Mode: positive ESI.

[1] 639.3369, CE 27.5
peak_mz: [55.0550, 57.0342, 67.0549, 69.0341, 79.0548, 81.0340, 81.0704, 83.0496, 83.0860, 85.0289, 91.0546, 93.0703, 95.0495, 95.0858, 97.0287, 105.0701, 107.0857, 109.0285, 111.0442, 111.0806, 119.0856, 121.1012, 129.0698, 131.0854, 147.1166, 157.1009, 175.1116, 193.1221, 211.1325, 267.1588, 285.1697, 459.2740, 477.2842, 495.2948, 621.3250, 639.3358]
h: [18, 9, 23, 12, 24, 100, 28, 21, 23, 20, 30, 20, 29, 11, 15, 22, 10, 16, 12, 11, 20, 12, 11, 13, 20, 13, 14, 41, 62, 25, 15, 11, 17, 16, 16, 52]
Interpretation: Tentative composition C33H51O12+. (p = 0.81).
Peaks: 55.0550 C4H7+; 57.0342 C3H5O+; 67.0549 C5H7+; 69.0341 C4H5O+; 79.0548 C6H7+; 81.0340 C5H5O+; 81.0704 C6H9+; 83.0496 C5H7O+; 83.0860 C6H11+; 85.0289 C4H5O2+; 91.0546 C7H7+; 93.0703 C7H9+; 95.0495 C6H7O+; 95.0858 C7H11+; 97.0287 C5H5O2+; 105.0701 C8H9+; 107.0857 C8H11+; 109.0285 C6H5O2+; 111.0442 C6H7O2+; 111.0806 C7H11O+; 119.0856 C9H11+; 121.1012 C9H13+; 129.0698 C10H9+; 131.0854 C10H11+; 147.1166 C11H15+; 157.1009 C12H13+; 175.1116 C12H15O+; 193.1221 C12H17O2+; 211.1325 C12H19O3+; 267.1588 C15H23O4+; 285.1697 C15H25O5+; 459.2740 C27H39O6+; 477.2842 C27H41O7+; 495.2948 C27H43O8+; 639.3358 C33H51O12+ (precursor)

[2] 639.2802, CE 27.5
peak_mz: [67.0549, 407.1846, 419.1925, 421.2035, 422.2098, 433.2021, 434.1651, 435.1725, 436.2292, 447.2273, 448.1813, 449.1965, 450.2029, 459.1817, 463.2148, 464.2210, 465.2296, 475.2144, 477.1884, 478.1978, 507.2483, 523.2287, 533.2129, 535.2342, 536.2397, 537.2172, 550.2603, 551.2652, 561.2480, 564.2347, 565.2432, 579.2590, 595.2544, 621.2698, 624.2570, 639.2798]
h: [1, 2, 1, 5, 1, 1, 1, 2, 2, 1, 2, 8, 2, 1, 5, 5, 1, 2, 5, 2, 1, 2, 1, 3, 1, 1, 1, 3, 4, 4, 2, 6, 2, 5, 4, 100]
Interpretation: Ion C36H39N4O7+, likely [M+H]+ of C36H38N4O7; structure open. (p = 0.81).
Peaks: 67.0549 C5H7+; 419.1925 C20H27N4O6+; 421.2035 C27H25N4O+; 435.1725 C28H23N2O3+; 436.2292 C30H30NO2+; 447.2273 C27H31N2O4+; 448.1813 C34H24O+•; 450.2029 C25H28N3O5+; 475.2144 C30H27N4O2+; 477.1884 C26H27N3O6+•; 478.1978 C26H28N3O6+; 507.2483 C29H35N2O6+; 535.2342 C32H31N4O4+; 536.2397 C29H34N3O7+; 537.2172 C33H31NO6+•; 550.2603 C35H36NO5+ loss of CH3N3O2; 551.2652 C33H35N4O4+ loss of C3H4O3; 565.2432 C33H33N4O5+ loss of C3H6O2; 579.2590 C34H35N4O5+ loss of C2H4O2; 595.2544 C34H35N4O6+ loss of C2H4O; 621.2698 C36H37N4O6+ loss of H2O; 624.2570 C35H36N4O7+•; 639.2798 C36H39N4O7+ (precursor)

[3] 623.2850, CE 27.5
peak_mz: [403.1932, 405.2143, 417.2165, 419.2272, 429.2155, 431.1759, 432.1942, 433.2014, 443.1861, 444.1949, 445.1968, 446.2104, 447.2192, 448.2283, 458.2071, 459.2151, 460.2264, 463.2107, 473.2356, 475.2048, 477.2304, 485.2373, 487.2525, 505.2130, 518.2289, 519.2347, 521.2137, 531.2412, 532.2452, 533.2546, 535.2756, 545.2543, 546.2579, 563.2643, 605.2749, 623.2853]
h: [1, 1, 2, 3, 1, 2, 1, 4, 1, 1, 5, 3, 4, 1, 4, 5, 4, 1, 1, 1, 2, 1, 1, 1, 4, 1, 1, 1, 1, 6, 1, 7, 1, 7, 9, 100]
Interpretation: Ion C36H39N4O6+, likely [M+H]+ of C36H38N4O6; structure open. (p = 0.85).
Peaks: 403.1932 C27H23N4+; 405.2143 C20H29N4O5+; 417.2165 C26H29N2O3+; 429.2155 C24H31NO6+•; 431.1759 C29H23N2O2+; 447.2192 C29H27N4O+; 448.2283 C31H30NO2+; 458.2071 C27H28N3O4+; 459.2151 C27H29N3O4+•; 475.2048 C34H25N3+•; 485.2373 C34H31NO2+•; 487.2525 C34H33NO2+•; 505.2130 C32H29N2O4+; 518.2289 C29H32N3O6+; 532.2452 C30H34N3O6+ loss of C6H5N; 533.2546 C33H33N4O3+ loss of C3H6O3; 545.2543 C34H33N4O3+ loss of C2H6O3; 563.2643 C34H35N4O4+ loss of C2H4O2; 605.2749 C36H37N4O5+ loss of H2O; 623.2853 C36H39N4O6+ (precursor)

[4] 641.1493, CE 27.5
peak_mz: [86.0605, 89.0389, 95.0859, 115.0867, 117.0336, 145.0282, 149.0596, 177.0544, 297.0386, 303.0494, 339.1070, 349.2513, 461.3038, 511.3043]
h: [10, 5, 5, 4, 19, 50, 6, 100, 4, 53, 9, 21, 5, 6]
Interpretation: [M+H]+ of C31H28O15; a weak lead is Quercetin-3-O-(6"-feruloyl)-.beta.-galactopyranoside, COc1cc(C=CC(=O)OCC2OC(Oc3c(-c4ccc(O)c(O)c4)oc4cc(O)cc(O)c4c3=O)C(O)C(O)C2O)ccc1O or something close to it. (p = 0.52).
Ranked candidates for C31H28O15 [M+H]+: 15% Quercetin-3-O-(6"-feruloyl)-.beta.-galactopyranoside, COc1cc(C=CC(=O)OCC2OC(Oc3c(-c4ccc(O)c(O)c4)oc4cc(O)cc(O)c4c3=O)C(O)C(O)C2O)ccc1O; 85% other
Peaks: 89.0389 C7H5+; 95.0859 C7H11+; 117.0336 C8H5O+; 145.0282 C9H5O2+; 149.0596 C9H9O2+; 177.0544 C10H9O3+; 297.0386 C16H9O6+; 303.0494 C15H11O7+; 339.1070 C16H19O8+

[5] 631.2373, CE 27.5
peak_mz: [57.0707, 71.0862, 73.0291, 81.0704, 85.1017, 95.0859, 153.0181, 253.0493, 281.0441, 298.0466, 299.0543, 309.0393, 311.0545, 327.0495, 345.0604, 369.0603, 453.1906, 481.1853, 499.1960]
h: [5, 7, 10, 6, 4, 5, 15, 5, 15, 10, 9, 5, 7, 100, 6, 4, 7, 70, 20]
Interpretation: Ion C32H39O13+, likely [M+H]+ of C32H38O13; structure open. (p = 0.83).
Peaks: 57.0707 C4H9+; 71.0862 C5H11+; 73.0291 C3H5O2+; 81.0704 C6H9+; 85.1017 C6H13+; 95.0859 C7H11+; 153.0181 C7H5O4+; 253.0493 C15H9O4+; 281.0441 C16H9O5+; 298.0466 C16H10O6+•; 299.0543 C16H11O6+; 309.0393 C17H9O6+; 311.0545 C17H11O6+; 327.0495 C17H11O7+; 345.0604 C17H13O8+; 369.0603 C19H13O8+; 453.1906 C26H29O7+; 481.1853 C27H29O8+; 499.1960 C27H31O9+

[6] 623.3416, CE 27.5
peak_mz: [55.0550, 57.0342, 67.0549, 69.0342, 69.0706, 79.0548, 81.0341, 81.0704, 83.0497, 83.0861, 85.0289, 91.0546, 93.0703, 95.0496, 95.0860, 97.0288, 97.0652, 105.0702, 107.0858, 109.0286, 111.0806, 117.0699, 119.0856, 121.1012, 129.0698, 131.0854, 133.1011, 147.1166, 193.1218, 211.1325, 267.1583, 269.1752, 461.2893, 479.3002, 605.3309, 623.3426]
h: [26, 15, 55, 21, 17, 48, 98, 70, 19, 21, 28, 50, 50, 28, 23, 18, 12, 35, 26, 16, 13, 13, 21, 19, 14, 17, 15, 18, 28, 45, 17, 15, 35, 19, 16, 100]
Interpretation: Tentative composition C33H51O11+. (p = 0.56).
Peaks: 55.0550 C4H7+; 57.0342 C3H5O+; 67.0549 C5H7+; 69.0342 C4H5O+; 69.0706 C5H9+; 79.0548 C6H7+; 81.0341 C5H5O+; 81.0704 C6H9+; 83.0497 C5H7O+; 83.0861 C6H11+; 85.0289 C4H5O2+; 91.0546 C7H7+; 93.0703 C7H9+; 95.0496 C6H7O+; 95.0860 C7H11+; 97.0288 C5H5O2+; 97.0652 C6H9O+; 105.0702 C8H9+; 107.0858 C8H11+; 109.0286 C6H5O2+; 111.0806 C7H11O+; 117.0699 C9H9+; 119.0856 C9H11+; 121.1012 C9H13+; 129.0698 C10H9+; 131.0854 C10H11+; 133.1011 C10H13+; 147.1166 C11H15+; 193.1218 C12H17O2+; 211.1325 C12H19O3+; 267.1583 C15H23O4+; 269.1752 C15H25O4+; 461.2893 C27H41O6+; 479.3002 C27H43O7+; 605.3309 C33H49O10+ loss of H2O; 623.3426 C33H51O11+ (precursor)

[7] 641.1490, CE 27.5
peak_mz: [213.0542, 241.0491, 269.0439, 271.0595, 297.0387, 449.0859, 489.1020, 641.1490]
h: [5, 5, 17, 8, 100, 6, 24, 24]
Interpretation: Ion C31H29O15+, likely [M+H]+ of C31H28O15; structure open. (p = 0.71).
Peaks: 213.0542 C13H9O3+; 241.0491 C14H9O4+; 269.0439 C15H9O5+; 271.0595 C15H11O5+; 297.0387 C16H9O6+; 449.0859 C24H17O9+; 489.1020 C23H21O12+; 641.1490 C31H29O15+ (precursor)

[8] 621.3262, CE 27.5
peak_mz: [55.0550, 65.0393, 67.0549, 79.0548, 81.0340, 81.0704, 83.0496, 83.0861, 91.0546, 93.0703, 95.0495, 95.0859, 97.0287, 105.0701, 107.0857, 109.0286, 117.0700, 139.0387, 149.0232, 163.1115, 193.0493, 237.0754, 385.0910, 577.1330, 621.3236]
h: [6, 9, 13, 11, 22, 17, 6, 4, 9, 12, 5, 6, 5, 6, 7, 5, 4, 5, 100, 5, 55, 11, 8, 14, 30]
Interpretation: Ranked ion formulas (unconfirmed): C33H49O11+ (score 0.65, explains 87%). The first would be C33H48O11 as [M+H]+. If C33H49O11+: fragments: 237.0754 C12H13O5+, 193.0493 C10H9O4+, 163.1115 C11H15O+, 149.0232 C8H5O3+, 139.0387 C7H7O3+, 117.0700 C9H9+, 109.0286 C6H5O2+, 107.0857 C8H11+, 105.0701 C8H9+, 97.0287 C5H5O2+, 95.0859 C7H11+, 95.0495 C6H7O+, 93.0703 C7H9+, 91.0546 C7H7+, 83.0861 C6H11+, 83.0496 C5H7O+, 81.0704 C6H9+, 81.0340 C5H5O+, 79.0548 C6H7+, 67.0549 C5H7+, 65.0393 C5H5+, 55.0550 C4H7+. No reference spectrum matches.

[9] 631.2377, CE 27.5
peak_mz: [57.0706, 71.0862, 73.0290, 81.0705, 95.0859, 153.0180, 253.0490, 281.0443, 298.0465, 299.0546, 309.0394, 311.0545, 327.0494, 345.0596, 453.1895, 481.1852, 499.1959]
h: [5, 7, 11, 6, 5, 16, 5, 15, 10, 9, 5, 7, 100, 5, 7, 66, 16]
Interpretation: Ion C32H39O13+, likely [M+H]+ of C32H38O13; structure open. (p = 0.83).
Peaks: 57.0706 C4H9+; 71.0862 C5H11+; 73.0290 C3H5O2+; 81.0705 C6H9+; 95.0859 C7H11+; 153.0180 C7H5O4+; 253.0490 C15H9O4+; 281.0443 C16H9O5+; 299.0546 C16H11O6+; 309.0394 C17H9O6+; 311.0545 C17H11O6+; 327.0494 C17H11O7+; 345.0596 C17H13O8+; 453.1895 C26H29O7+; 481.1852 C27H29O8+; 499.1959 C27H31O9+

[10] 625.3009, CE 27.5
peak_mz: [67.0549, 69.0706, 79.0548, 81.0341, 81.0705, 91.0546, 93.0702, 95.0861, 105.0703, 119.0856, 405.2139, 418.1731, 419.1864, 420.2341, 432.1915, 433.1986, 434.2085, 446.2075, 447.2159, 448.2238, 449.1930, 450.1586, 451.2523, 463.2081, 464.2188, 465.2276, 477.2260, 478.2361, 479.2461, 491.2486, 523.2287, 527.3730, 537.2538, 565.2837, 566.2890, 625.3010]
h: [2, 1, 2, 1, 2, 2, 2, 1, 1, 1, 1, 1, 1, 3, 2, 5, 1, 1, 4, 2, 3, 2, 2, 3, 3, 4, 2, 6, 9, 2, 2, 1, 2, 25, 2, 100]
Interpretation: Losses from the precursor: C6H10O4 to 479.2461. Low-mass fragments fit 119.0856 C9H11+, 105.0703 C8H9+, 95.0861 C7H11+, 93.0702 C7H9+, 91.0546 C7H7+, 81.0705 C6H9+, 79.0548 C6H7+, 67.0549 C5H7+. Formula: undetermined. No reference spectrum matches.

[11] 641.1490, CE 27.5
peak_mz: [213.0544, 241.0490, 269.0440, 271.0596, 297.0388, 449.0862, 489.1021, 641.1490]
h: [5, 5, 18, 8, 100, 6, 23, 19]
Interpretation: Ion C31H29O15+, likely [M+H]+ of C31H28O15; structure open. (p = 0.71).
Peaks: 213.0544 C13H9O3+; 241.0490 C14H9O4+; 269.0440 C15H9O5+; 271.0596 C15H11O5+; 297.0388 C16H9O6+; 449.0862 C24H17O9+; 489.1021 C23H21O12+; 641.1490 C31H29O15+ (precursor)

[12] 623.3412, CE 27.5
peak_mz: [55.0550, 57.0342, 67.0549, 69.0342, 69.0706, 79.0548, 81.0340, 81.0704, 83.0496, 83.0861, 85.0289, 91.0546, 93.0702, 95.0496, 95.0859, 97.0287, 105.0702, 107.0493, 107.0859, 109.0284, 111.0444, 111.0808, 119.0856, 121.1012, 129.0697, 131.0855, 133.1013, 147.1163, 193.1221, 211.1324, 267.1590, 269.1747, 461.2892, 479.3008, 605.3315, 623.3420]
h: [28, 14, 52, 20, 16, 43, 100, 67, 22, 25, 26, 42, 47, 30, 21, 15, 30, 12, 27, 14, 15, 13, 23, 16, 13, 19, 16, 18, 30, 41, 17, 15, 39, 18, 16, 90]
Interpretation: Tentative composition C33H51O11+. (p = 0.56).
Peaks: 55.0550 C4H7+; 57.0342 C3H5O+; 67.0549 C5H7+; 69.0342 C4H5O+; 69.0706 C5H9+; 79.0548 C6H7+; 81.0340 C5H5O+; 81.0704 C6H9+; 83.0496 C5H7O+; 83.0861 C6H11+; 85.0289 C4H5O2+; 91.0546 C7H7+; 93.0702 C7H9+; 95.0496 C6H7O+; 95.0859 C7H11+; 97.0287 C5H5O2+; 105.0702 C8H9+; 107.0493 C7H7O+; 107.0859 C8H11+; 109.0284 C6H5O2+; 111.0444 C6H7O2+; 111.0808 C7H11O+; 119.0856 C9H11+; 121.1012 C9H13+; 129.0697 C10H9+; 131.0855 C10H11+; 133.1013 C10H13+; 147.1163 C11H15+; 193.1221 C12H17O2+; 211.1324 C12H19O3+; 267.1590 C15H23O4+; 269.1747 C15H25O4+; 461.2892 C27H41O6+; 479.3008 C27H43O7+; 605.3315 C33H49O10+ loss of H2O; 623.3420 C33H51O11+ (precursor)

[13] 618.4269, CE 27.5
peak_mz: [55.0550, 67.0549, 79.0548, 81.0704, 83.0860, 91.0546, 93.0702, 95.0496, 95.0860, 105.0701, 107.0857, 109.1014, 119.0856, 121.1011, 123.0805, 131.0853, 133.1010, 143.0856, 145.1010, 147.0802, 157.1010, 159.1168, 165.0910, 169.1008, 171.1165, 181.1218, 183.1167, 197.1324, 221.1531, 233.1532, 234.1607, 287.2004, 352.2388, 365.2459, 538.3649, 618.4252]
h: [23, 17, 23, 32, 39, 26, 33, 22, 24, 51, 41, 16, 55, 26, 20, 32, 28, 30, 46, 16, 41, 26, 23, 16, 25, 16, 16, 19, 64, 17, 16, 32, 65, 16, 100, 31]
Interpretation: Low-mass fragments fit 171.1165 C13H15+, 169.1008 C13H13+, 159.1168 C12H15+, 157.1010 C12H13+, 145.1010 C11H13+, 143.0856 C11H11+, 133.1010 C10H13+, 131.0853 C10H11+, 123.0805 C8H11O+, 121.1011 C9H13+, 119.0856 C9H11+, 109.1014 C8H13+, 107.0857 C8H11+, 105.0701 C8H9+, 95.0860 C7H11+, 95.0496 C6H7O+, 93.0702 C7H9+, 91.0546 C7H7+, 83.0860 C6H11+, 81.0704 C6H9+, 79.0548 C6H7+, 67.0549 C5H7+. Often a marker: 91.0546 (benzyl or tropylium); isomers are possible. Ranked ion formulas (unconfirmed): C36H61NO5P+ (score 0.25, explains 100%). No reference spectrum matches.

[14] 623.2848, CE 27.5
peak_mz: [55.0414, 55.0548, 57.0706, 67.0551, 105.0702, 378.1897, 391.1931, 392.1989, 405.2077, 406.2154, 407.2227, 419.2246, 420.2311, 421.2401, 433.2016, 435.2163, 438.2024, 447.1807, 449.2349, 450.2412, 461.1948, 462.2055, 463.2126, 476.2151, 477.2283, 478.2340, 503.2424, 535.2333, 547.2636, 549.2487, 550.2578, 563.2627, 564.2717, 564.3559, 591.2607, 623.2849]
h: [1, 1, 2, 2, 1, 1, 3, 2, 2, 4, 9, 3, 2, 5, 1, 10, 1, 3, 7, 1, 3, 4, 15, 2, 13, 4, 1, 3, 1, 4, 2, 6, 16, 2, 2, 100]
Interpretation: Losses from the precursor: CH4O to 591.2607, C6H10O4 to 477.2283. Low-mass fragments fit 105.0702 C8H9+, 55.0548 C4H7+. Formula: undetermined. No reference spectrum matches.

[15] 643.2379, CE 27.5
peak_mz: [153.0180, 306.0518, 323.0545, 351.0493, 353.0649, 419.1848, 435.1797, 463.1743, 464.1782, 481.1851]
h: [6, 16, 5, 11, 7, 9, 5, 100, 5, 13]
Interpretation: Ion C33H39O13+, likely [M+H]+ of C33H38O13; structure open. (p = 0.77).
Peaks: 153.0180 C7H5O4+; 306.0518 C18H10O5+•; 323.0545 C18H11O6+; 351.0493 C19H11O7+; 353.0649 C19H13O7+; 419.1848 C26H27O5+; 435.1797 C26H27O6+; 463.1743 C27H27O7+; 481.1851 C27H29O8+

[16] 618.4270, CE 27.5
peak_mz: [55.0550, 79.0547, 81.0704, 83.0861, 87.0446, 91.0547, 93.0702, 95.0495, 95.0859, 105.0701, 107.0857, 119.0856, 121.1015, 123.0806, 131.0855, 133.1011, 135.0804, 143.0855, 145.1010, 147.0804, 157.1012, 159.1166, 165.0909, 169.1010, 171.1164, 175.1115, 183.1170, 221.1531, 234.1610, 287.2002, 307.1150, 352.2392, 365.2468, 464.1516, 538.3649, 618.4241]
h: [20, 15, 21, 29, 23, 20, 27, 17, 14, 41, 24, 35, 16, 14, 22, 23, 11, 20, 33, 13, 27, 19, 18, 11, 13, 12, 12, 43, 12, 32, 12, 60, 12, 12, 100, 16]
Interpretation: Low-mass fragments fit 171.1164 C13H15+, 169.1010 C13H13+, 159.1166 C12H15+, 157.1012 C12H13+, 145.1010 C11H13+, 143.0855 C11H11+, 135.0804 C9H11O+, 133.1011 C10H13+, 131.0855 C10H11+, 123.0806 C8H11O+, 121.1015 C9H13+, 119.0856 C9H11+, 107.0857 C8H11+, 105.0701 C8H9+, 95.0859 C7H11+, 95.0495 C6H7O+, 93.0702 C7H9+, 91.0547 C7H7+, 87.0446 C4H7O2+, 83.0861 C6H11+, 81.0704 C6H9+, 79.0547 C6H7+. Often a marker: 91.0547 (benzyl or tropylium); isomers are possible. Ranked ion formulas (unconfirmed): C36H61NO5P+ (score 0.22, explains 96%). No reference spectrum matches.

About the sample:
Organism listed for the study: Houttuynia cordata
Mass spectrometer: Q Exactive
Data set: Reference metabolome of Houttuynia cordata, several tissues, redundant spectra removed
